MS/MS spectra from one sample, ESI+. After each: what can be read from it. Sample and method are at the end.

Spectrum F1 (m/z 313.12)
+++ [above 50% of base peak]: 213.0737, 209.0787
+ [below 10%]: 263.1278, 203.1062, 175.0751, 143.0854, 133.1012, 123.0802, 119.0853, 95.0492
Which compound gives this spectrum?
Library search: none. No formula scored well. By mass alone: 143.0854 C11H11+, 133.1012 C10H13+, 123.0802 C8H11O+, 119.0853 C9H11+. Observed at 6.3 min.

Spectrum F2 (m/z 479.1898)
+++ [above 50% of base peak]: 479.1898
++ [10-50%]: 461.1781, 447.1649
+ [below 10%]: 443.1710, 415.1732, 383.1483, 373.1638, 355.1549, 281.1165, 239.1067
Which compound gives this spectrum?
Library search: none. No formula scored well. Observed at 6.1 min.

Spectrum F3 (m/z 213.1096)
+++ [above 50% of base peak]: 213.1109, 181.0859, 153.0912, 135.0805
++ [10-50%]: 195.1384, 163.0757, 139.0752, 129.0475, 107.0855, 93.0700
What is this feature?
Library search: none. No formula scored well. Observed at 7.0 min.

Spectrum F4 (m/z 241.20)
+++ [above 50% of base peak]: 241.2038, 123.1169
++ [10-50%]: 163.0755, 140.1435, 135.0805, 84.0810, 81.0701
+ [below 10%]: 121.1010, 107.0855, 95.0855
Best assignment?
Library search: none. No formula scored well. By mass alone: 123.1169 C9H15+, 95.0855 C7H11+, 81.0701 C6H9+. Observed at 6.3 min.

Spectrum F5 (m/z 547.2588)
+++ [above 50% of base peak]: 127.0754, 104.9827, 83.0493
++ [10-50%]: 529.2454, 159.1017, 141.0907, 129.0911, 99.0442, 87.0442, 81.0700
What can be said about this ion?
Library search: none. No formula scored well. By mass alone: 159.1017 C8H15O3+, 129.0911 C7H13O2+, 127.0754 C7H11O2+, 99.0442 C5H7O2+, 87.0442 C4H7O2+, 83.0493 C5H7O+, 81.0700 C6H9+. Observed at 6.8 min.

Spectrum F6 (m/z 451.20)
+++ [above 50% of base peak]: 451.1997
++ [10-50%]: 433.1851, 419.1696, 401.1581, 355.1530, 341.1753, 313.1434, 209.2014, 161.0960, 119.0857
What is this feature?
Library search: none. No formula scored well. By mass alone: 119.0857 C9H11+. Observed at 7.0 min.

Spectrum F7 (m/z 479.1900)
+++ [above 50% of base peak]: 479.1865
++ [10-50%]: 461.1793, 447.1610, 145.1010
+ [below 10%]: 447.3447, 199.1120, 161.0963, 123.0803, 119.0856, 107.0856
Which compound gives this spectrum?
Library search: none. No formula scored well. By mass alone: 145.1010 C11H13+, 123.0803 C8H11O+, 119.0856 C9H11+, 107.0856 C8H11+. Observed at 6.8 min.

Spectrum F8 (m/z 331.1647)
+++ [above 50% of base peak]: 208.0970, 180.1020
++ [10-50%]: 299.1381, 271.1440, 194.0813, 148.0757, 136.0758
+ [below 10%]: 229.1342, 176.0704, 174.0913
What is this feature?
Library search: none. No formula scored well. By mass alone: 136.0758 C8H10NO+. Observed at 7.0 min.

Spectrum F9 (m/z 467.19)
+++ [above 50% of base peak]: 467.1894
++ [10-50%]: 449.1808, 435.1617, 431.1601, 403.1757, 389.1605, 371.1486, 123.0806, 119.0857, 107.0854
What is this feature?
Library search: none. No formula scored well. By mass alone: 123.0806 C8H11O+, 119.0857 C9H11+, 107.0854 C8H11+. Observed at 6.2 min.

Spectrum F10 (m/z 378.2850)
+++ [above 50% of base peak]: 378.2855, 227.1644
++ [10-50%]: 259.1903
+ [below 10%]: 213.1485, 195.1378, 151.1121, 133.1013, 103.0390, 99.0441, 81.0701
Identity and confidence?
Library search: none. No formula scored well. By mass alone: 133.1013 C10H13+, 103.0390 C4H7O3+, 99.0441 C5H7O2+, 81.0701 C6H9+. Observed at 6.3 min.

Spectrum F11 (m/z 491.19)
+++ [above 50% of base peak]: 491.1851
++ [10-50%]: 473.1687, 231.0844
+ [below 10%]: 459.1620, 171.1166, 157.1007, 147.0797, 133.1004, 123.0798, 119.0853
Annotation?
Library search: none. No formula scored well. By mass alone: 171.1166 C13H15+, 157.1007 C12H13+, 119.0853 C9H11+. Observed at 6.7 min.

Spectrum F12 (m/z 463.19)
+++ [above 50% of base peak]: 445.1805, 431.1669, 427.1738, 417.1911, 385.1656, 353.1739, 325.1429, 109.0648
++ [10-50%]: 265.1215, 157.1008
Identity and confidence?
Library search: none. No formula scored well. By mass alone: 157.1008 C12H13+, 109.0648 C7H9O+. Observed at 6.8 min.

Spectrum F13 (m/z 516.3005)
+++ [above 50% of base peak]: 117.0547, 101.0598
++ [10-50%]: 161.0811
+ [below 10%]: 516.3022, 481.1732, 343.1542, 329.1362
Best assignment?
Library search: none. No formula scored well. By mass alone: 161.0811 C7H13O4+, 117.0547 C5H9O3+, 101.0598 C5H9O2+. Observed at 6.3 min.

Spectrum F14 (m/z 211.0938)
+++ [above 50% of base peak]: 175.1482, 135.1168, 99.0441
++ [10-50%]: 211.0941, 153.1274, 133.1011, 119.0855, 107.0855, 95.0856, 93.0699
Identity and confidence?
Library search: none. No formula scored well. By mass alone: 99.0441 C5H7O2+, 95.0856 C7H11+. Observed at 7.1 min.

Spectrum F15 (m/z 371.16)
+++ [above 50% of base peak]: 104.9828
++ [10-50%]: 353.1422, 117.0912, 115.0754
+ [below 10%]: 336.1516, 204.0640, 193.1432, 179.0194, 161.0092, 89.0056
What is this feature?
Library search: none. No formula scored well. By mass alone: 117.0912 C6H13O2+, 115.0754 C6H11O2+. Observed at 6.3 min.

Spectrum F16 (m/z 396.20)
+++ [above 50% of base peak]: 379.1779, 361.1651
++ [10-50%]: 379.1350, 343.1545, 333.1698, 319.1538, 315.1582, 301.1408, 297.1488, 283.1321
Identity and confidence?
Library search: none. No formula scored well. Observed at 6.5 min.

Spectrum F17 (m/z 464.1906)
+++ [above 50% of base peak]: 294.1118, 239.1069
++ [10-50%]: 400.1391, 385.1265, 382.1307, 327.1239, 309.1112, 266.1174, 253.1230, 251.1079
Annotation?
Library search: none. No formula scored well. Observed at 6.0 min.

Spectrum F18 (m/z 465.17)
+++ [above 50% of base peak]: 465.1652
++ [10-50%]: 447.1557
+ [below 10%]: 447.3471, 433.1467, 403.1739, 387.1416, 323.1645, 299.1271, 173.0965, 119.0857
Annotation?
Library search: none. No formula scored well. By mass alone: 119.0857 C9H11+. Observed at 6.4 min.

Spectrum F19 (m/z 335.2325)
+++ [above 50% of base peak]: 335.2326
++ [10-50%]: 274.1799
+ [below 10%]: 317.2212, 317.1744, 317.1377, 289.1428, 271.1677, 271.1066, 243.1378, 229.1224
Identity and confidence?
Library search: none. No formula scored well. Observed at 6.3 min.

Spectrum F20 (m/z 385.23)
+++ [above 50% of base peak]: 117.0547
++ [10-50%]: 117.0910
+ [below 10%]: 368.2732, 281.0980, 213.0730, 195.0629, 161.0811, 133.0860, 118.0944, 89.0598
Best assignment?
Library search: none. No formula scored well. By mass alone: 161.0811 C7H13O4+, 133.0860 C6H13O3+, 117.0910 C6H13O2+, 117.0547 C5H9O3+, 89.0598 C4H9O2+. Observed at 6.2 min.

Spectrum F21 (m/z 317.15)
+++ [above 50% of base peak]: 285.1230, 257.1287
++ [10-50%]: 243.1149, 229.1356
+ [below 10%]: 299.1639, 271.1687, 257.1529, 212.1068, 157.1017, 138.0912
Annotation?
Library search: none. No formula scored well. Observed at 7.1 min.

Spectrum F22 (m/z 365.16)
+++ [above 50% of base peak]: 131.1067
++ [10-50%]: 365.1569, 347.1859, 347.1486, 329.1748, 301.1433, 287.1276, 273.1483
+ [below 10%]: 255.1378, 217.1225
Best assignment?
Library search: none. No formula scored well. By mass alone: 131.1067 C7H15O2+. Observed at 6.8 min.

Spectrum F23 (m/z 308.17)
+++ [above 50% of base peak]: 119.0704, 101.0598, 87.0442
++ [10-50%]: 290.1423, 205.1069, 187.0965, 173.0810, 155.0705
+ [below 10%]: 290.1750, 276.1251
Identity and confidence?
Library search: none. No formula scored well. By mass alone: 173.0810 C8H13O4+, 119.0704 C5H11O3+, 101.0598 C5H9O2+, 87.0442 C4H7O2+. Observed at 6.3 min.

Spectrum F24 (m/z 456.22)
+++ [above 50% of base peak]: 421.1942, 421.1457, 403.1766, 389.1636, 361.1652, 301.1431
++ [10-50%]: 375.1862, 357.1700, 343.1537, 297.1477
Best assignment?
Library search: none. No formula scored well. Observed at 6.4 min.

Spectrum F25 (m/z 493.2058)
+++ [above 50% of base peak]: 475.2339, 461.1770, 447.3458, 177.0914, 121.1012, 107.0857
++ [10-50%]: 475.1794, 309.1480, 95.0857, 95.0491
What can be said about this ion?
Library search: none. No formula scored well. By mass alone: 121.1012 C9H13+, 107.0857 C8H11+, 95.0857 C7H11+, 95.0491 C6H7O+. Observed at 7.0 min.

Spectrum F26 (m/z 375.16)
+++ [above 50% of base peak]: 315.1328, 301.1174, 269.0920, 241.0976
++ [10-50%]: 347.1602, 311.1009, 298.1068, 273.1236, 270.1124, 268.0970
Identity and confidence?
Likely metal adduct ion. Observed at 6.3 min.

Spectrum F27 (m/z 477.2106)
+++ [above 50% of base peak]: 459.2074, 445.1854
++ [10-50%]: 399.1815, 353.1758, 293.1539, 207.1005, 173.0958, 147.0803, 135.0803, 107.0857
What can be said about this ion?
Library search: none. No formula scored well. By mass alone: 135.0803 C9H11O+, 107.0857 C8H11+. Observed at 6.8 min.

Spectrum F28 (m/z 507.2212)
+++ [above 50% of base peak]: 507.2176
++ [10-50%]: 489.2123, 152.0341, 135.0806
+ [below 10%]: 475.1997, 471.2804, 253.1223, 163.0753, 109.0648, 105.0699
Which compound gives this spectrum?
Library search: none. No formula scored well. By mass alone: 135.0806 C9H11O+, 109.0648 C7H9O+, 105.0699 C8H9+. Observed at 7.2 min.

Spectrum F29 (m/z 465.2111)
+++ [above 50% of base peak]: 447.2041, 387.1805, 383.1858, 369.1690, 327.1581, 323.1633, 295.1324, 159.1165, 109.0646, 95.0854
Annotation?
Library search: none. No formula scored well. By mass alone: 159.1165 C12H15+, 109.0646 C7H9O+, 95.0854 C7H11+. Observed at 7.1 min.

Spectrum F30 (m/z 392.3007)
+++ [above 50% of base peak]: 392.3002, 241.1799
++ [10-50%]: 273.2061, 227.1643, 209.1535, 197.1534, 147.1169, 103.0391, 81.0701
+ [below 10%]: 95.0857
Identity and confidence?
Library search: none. No formula scored well. By mass alone: 147.1169 C11H15+, 103.0391 C4H7O3+, 95.0857 C7H11+, 81.0701 C6H9+. Observed at 7.0 min.

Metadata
Source given for the study: environmental samples
MS platform: Q Exactive
Sample metadata: material: coral reef seawater dissolved organic matter; setting: coral reef; extract: PPL solid phase extraction
Study: Coral Reef DOM - HRAMP
Tags: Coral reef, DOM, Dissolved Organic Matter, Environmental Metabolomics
